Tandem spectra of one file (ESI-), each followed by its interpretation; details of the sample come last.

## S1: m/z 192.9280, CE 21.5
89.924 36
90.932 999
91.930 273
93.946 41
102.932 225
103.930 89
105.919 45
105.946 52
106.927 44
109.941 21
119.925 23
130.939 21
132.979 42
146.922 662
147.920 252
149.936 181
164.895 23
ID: Likely inorganic or metal-containing ion. Retention 14.6 min.

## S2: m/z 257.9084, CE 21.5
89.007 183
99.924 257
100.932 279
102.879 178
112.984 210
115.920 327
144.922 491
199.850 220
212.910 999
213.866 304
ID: Likely inorganic or metal-containing ion. Retention 14.6 min.

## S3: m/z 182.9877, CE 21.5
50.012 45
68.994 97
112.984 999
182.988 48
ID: Likely inorganic or metal-containing ion. A better scan would help confirm this. Retention 14.6 min.

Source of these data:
Organism or sample type: Solanum lycopersicum
Mass spectrometer: Thermo Q Exactive Plus Orbitrap
Sample: method: C30 reversed phase, negative mode; extract: isopropanol/chloroform/methanol lipid extraction; treatment: hypoxia (48 h waterlogging); material: roots; strain: Moneymaker; chromatography: Reversed phase; Thermo Accucore C30 (150 x 2.1mm,2.6um)
Project: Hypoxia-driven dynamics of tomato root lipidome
